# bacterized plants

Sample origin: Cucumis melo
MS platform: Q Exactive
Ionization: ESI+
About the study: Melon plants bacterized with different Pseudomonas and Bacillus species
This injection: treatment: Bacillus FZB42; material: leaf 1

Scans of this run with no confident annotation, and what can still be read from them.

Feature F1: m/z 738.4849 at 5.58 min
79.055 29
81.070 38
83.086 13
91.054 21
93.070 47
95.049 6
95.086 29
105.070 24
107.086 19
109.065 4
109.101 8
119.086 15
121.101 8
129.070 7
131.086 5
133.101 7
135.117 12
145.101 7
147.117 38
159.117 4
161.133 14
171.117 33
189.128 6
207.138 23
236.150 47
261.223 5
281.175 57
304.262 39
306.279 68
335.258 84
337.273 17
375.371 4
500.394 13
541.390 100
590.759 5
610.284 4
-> By mass alone: 171.117 C13H15+, 161.133 C12H17+, 147.117 C11H15+, 145.101 C11H13+, 135.117 C10H15+, 133.101 C10H13+, 129.070 C10H9+, 121.101 C9H13+, 119.086 C9H11+, 109.101 C8H13+, 107.086 C8H11+, 105.070 C8H9+, 95.086 C7H11+, 95.049 C6H7O+, 93.070 C7H9+, 91.054 C7H7+, 83.086 C6H11+, 81.070 C6H9+, 79.055 C6H7+. Ranked ion formulas (unconfirmed): C46H64N3O5+ (score 0.16, explains 95%).

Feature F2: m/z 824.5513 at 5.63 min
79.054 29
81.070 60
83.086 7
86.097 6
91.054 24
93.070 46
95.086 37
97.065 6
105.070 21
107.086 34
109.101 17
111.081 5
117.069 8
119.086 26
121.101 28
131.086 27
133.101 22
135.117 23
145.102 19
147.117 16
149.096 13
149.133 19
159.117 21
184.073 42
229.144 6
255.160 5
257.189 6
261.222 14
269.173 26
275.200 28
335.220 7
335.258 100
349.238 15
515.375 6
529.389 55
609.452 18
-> By mass alone: 159.117 C12H15+, 149.133 C11H17+, 149.096 C10H13O+, 147.117 C11H15+, 145.102 C11H13+, 135.117 C10H15+, 133.101 C10H13+, 131.086 C10H11+, 121.101 C9H13+, 119.086 C9H11+, 117.069 C9H9+, 111.081 C7H11O+, 109.101 C8H13+, 107.086 C8H11+, 105.070 C8H9+, 97.065 C6H9O+, 95.086 C7H11+, 93.070 C7H9+, 91.054 C7H7+, 86.097 C5H12N+, 83.086 C6H11+, 81.070 C6H9+, 79.054 C6H7+.

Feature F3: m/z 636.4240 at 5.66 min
79.054 3
81.070 26 C6H9+
83.086 6 C6H11+
85.065 8 C5H9O+
85.101 6 C6H13+
91.055 1
95.086 28 C7H11+
97.065 1
97.101 3
99.080 2
105.070 2
107.085 1
109.101 6 C8H13+
119.085 3
121.101 3
123.117 6 C9H15+
137.060 3
137.132 3
147.117 9 C11H15+
165.127 5 C11H17O+
208.170 11 C13H22NO+
226.181 8 C13H24NO2+
239.237 3
267.159 1
306.146 3
313.273 3
324.156 1
335.258 1
362.174 3
380.185 6 C16H31NO7P+
495.405 100 C30H55O5+ (loss of C2H8NO4P)
583.398 1
618.414 10 C32H61NO8P+ (loss of H2O)
-> Tentatively the lipid PE 27:1;O (C32H62NO9P, [M+H]+).

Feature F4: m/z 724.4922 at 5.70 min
79.054 24 C6H7+
81.070 24 C6H9+
83.086 4
91.054 11 C7H7+
93.070 33 C7H9+
95.086 23 C7H11+
97.065 1
105.070 9 C8H9+
107.086 18 C8H11+
109.101 8 C8H13+
113.000 4
117.070 4
119.086 9 C9H11+
121.101 20 C9H13+
123.117 3
131.086 9 C10H11+
133.101 10 C10H13+
135.117 14 C10H15+
145.101 7 C11H13+
147.117 6 C11H15+
149.133 6 C11H17+
159.117 5 C12H15+
161.133 4 C12H17+
163.148 1
169.026 8
173.133 4
175.149 2
236.150 2
243.211 4 C18H27+
261.222 11 C18H29O+
310.017 1
317.248 4 C21H33O2+
318.026 1
335.258 6 C21H35O3+
595.473 100 C35H66NO4P+•
-> Ion formula probably C38H72NNaO8P+. Another ion of the same compound would help confirm this.

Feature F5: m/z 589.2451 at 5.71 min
442.217 1 C32H28NO+ (loss of C3H5N3O4)
443.224 1 C30H27N4+ (loss of C5H6O5)
457.198 1
457.242 1
470.210 1
471.219 2 C31H27N4O+ (loss of C4H6O4)
472.225 1
473.236 1
483.221 1
484.226 1
485.234 11
487.213 1 C31H27N4O2+ (loss of C4H6O3)
501.228 1 C32H29N4O2+ (loss of C3H4O3)
513.230 1 C33H29N4O2+ (loss of C2H4O3)
516.215 1
529.223 14 C33H29N4O3+ (loss of C2H4O2)
530.231 4
561.248 1
589.245 100 C35H33N4O5+ precursor
-> Ion formula probably C35H33N4O5+.
Candidates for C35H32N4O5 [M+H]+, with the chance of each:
- C=CC1=C(C)c2cc3[nH]c(c(C=CC(=O)O)c3C)c3c4nc(cc5[nH]c(cc1n2)c(C)c5CC)C(C)=C4C(=O)C3C(=O)OC (27%)
- none of these (73%)

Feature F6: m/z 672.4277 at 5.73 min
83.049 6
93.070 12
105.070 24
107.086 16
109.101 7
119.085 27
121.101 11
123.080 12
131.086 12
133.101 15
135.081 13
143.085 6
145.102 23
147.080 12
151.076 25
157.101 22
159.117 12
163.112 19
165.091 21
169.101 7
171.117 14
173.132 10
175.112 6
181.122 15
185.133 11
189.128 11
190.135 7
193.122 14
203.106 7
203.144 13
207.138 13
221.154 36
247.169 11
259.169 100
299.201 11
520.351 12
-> By mass alone: 173.132 C13H17+, 171.117 C13H15+, 169.101 C13H13+, 163.112 C11H15O+, 159.117 C12H15+, 157.101 C12H13+, 151.076 C9H11O2+, 145.102 C11H13+, 143.085 C11H11+, 135.081 C9H11O+, 133.101 C10H13+, 131.086 C10H11+, 123.080 C8H11O+, 121.101 C9H13+, 119.085 C9H11+, 109.101 C8H13+, 107.086 C8H11+, 105.070 C8H9+, 93.070 C7H9+, 83.049 C5H7O+. Ranked ion formulas (unconfirmed): C42H58NO6+ (score 0.28, explains 100%).

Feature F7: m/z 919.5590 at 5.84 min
251.155 1
253.170 3
310.904 2
437.199 1
480.215 2
483.236 3
498.234 2
500.247 2
508.209 3
511.235 11 C30H31N4O4+
515.261 8
521.218 3
536.876 2
539.228 9 C31H31N4O5+
543.260 6 C31H35N4O5+
549.212 3
553.246 2
567.223 8 C32H31N4O6+
570.249 2
571.257 15
581.148 3
581.240 100 C33H33N4O6+
598.246 2
599.251 53 C33H35N4O7+
641.258 2
859.539 27 C53H71N4O6+ (loss of C2H4O2)
875.318 2
875.484 2
877.544 15
-> Ion formula probably C55H75N4O8+.

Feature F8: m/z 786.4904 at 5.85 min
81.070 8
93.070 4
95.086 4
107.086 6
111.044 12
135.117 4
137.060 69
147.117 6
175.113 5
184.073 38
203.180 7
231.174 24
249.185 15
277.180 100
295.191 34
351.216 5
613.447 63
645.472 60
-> Mass differences fit C2H8NO4P to 645.472. By mass alone: 147.117 C11H15+, 111.044 C6H7O2+, 107.086 C8H11+, 81.070 C6H9+.

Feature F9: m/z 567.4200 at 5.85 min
81.070 18 C6H9+
91.054 11 C7H7+
93.070 23 C7H9+
95.086 21 C7H11+
105.070 27 C8H9+
107.085 22 C8H11+
109.101 19 C8H13+
119.086 36 C9H11+
121.101 33 C9H13+
131.086 13 C10H11+
133.101 20 C10H13+
135.117 12 C10H15+
137.096 10 C9H13O+
143.085 10 C11H11+
145.101 31 C11H13+
147.081 22 C10H11O+
147.117 11 C11H15+
151.075 8 C9H11O2+
157.101 21 C12H13+
159.117 14 C12H15+
161.133 11 C12H17+
163.112 11 C11H15O+
165.091 61 C10H13O2+
169.101 9 C13H13+
171.117 13 C13H15+
173.132 11 C13H17+
175.148 12 C13H19+
181.122 11 C11H17O2+
183.117 10 C14H15+
185.132 8 C14H17+
195.117 8 C15H15+
197.133 12 C15H17+
199.148 7 C15H19+
203.143 24 C14H19O+
221.154 100 C14H21O2+
567.420 28 C40H55O2+ precursor
-> Ion C40H55O2+, likely [M+H]+ of C40H54O2; structure open. Class: Prenol lipids.
Candidates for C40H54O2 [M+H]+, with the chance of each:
- Diatoxanthin, CC(C#CC1=C(C)CC(O)CC1(C)C)=CC=CC(C)=CC=CC=C(C)C=CC=C(C)C=CC1=C(C)CC(O)CC1(C)C (7%)
- CC(C#CC1=C(C)CCCC1(C)C)=CC=CC(C)=CC=CC=C(C)C=CC=C(C)C=CC12OC(CC1(C)C)CC2(C)O (in silico) (3%)
- none of these (90%)

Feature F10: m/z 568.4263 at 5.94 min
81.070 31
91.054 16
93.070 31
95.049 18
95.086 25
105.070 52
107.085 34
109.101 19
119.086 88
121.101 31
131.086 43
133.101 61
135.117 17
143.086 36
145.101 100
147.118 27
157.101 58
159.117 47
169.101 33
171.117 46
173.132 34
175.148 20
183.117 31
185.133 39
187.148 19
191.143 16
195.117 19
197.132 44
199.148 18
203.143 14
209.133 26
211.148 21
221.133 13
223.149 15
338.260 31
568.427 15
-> By mass alone: 173.132 C13H17+, 171.117 C13H15+, 169.101 C13H13+, 159.117 C12H15+, 157.101 C12H13+, 145.101 C11H13+, 143.086 C11H11+, 135.117 C10H15+, 133.101 C10H13+, 131.086 C10H11+, 121.101 C9H13+, 119.086 C9H11+, 109.101 C8H13+, 107.085 C8H11+, 105.070 C8H9+, 95.086 C7H11+, 95.049 C6H7O+, 93.070 C7H9+, 91.054 C7H7+, 81.070 C6H9+. Ranked ion formulas (unconfirmed): C38H54N3O+ (score 0.31, explains 96%).

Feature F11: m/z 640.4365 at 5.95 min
79.054 14 C6H7+
81.070 30 C6H9+
91.054 20 C7H7+
93.070 48 C7H9+
95.086 30 C7H11+
105.070 64 C8H9+
107.086 54 C8H11+
109.101 26 C8H13+
117.070 13 C9H9+
119.086 95 C9H11+
121.101 52 C9H13+
123.080 16 C8H11O+
131.086 41 C10H11+
133.101 93 C10H13+
135.117 21 C10H15+
143.086 32 C11H11+
145.101 100 C11H13+
147.117 32 C11H15+
157.101 53 C12H13+
159.117 48 C12H15+
169.101 28 C13H13+
171.117 40 C13H15+
173.133 30 C13H17+
175.148 25 C13H19+
183.117 21 C14H15+
185.134 20 C14H17+
187.148 16 C14H19+
195.117 21 C15H15+
197.132 34 C15H17+
199.148 13 C15H19+
209.133 26 C16H17+
211.148 26 C16H19+
223.147 19
225.164 15 C17H21+
338.260 19 C24H34O+•
568.427 22 C40H56O2+•
-> Ion formula probably C42H58NO4+.

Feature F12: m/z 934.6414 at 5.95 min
83.049 22 C5H7O+
107.049 23 C7H7O+ hydroxybenzyl
147.081 1
149.060 18 C9H9O2+
159.081 6 C11H11O+
163.112 51 C11H15O+
201.091 1
203.143 1
205.123 7 C13H17O2+
219.102 2
219.175 46 C15H23O+ from *Cc1cc(C(C)(C)C)c(O)c(C(C)(C)C)c1
249.112 2
259.170 4
260.173 3
267.123 5 C14H19O5+
309.135 4
323.186 2
365.196 5 C20H29O6+
415.175 100 C23H27O7+
471.238 67 C27H35O7+
527.301 72 C31H43O7+
563.228 24
581.239 18 C32H37O10+
583.363 9 C35H51O7+
619.291 18
637.303 12 C36H45O10+
639.426 5 C39H59O7+
675.354 16
693.366 5 C40H53O10+
731.418 15
-> [M+NH4]+ of C56H84O10, probably CC(C)(C)c1cc(CCC(=O)OCC(CO)(COC(=O)CCc2cc(C(C)(C)C)c(O)c(C(C)(C)C)c2)COC(=O)CCc2cc(C(C)(C)C)c(O)c(C(C)(C)C)c2)cc(C(C)(C)C)c1O.
Candidates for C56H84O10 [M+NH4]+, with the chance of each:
- CC(C)(C)c1cc(CCC(=O)OCC(CO)(COC(=O)CCc2cc(C(C)(C)C)c(O)c(C(C)(C)C)c2)COC(=O)CCc2cc(C(C)(C)C)c(O)c(C(C)(C)C)c2)cc(C(C)(C)C)c1O (75%)
- none of these (25%)

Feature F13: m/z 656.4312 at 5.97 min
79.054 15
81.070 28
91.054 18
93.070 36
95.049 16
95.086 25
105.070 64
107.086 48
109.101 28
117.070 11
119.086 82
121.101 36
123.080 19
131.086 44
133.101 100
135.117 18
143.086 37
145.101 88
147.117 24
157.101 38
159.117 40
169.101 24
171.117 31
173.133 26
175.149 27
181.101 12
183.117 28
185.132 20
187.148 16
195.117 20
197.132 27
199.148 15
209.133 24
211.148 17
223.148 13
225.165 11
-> Ranked ion formulas (unconfirmed): C42H58NO5+ (score 0.57, explains 100%). Assuming C42H58NO5+: fragments: 225.165 C17H21+, 223.148 C17H19+, 211.148 C16H19+, 209.133 C16H17+, 199.148 C15H19+, 197.132 C15H17+, 195.117 C15H15+, 187.148 C14H19+, 185.132 C14H17+, 183.117 C14H15+, 181.101 C14H13+, 175.149 C13H19+, 173.133 C13H17+, 171.117 C13H15+, 169.101 C13H13+, 159.117 C12H15+, 157.101 C12H13+, 147.117 C11H15+, 145.101 C11H13+, 143.086 C11H11+, 135.117 C10H15+, 133.101 C10H13+, 131.086 C10H11+, 123.080 C8H11O+, 121.101 C9H13+, 119.086 C9H11+, 117.070 C9H9+, 109.101 C8H13+, 107.086 C8H11+, 105.070 C8H9+, 95.086 C7H11+, 95.049 C6H7O+, 93.070 C7H9+, 91.054 C7H7+, 81.070 C6H9+, 79.054 C6H7+.

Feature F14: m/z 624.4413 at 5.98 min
79.055 21 C6H7+
81.070 29 C6H9+
91.054 18 C7H7+
93.070 54 C7H9+
95.086 36 C7H11+
105.070 54 C8H9+
107.086 59 C8H11+
109.101 34 C8H13+
117.070 13 C9H9+
119.086 100 C9H11+
121.101 59 C9H13+
123.117 12 C9H15+
131.086 38 C10H11+
133.101 83 C10H13+
135.117 38 C10H15+
137.096 10 C9H13O+
143.086 24 C11H11+
145.101 78 C11H13+
147.117 35 C11H15+
157.101 43 C12H13+
159.117 34 C12H15+
169.101 19 C13H13+
171.117 30 C13H15+
173.133 37 C13H17+
175.148 35 C13H19+
181.101 9 C14H13+
183.117 22 C14H15+
185.132 13 C14H17+
187.148 21 C14H19+
195.118 19 C15H15+
197.132 19 C15H17+
199.149 17 C15H19+
209.133 20 C16H17+
211.148 18 C16H19+
221.133 12 C17H17+
223.148 13 C17H19+
-> Ion formula probably C42H58NO3+.

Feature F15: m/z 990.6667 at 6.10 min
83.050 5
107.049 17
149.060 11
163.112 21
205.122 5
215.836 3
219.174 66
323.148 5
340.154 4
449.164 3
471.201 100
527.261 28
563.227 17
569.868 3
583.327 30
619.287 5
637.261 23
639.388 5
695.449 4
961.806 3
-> By mass alone: 163.112 C11H15O+, 107.049 C7H7O+, 83.050 C5H7O+.

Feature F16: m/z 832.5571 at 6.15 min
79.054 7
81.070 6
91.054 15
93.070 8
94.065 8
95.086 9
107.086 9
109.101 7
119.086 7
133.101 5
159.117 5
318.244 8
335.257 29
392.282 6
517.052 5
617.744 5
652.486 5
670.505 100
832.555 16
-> Mass differences fit C6H10O5 to 670.505. By mass alone: 159.117 C12H15+, 119.086 C9H11+, 109.101 C8H13+, 107.086 C8H11+, 95.086 C7H11+, 94.065 C6H8N+, 93.070 C7H9+, 91.054 C7H7+, 81.070 C6H9+, 79.054 C6H7+.
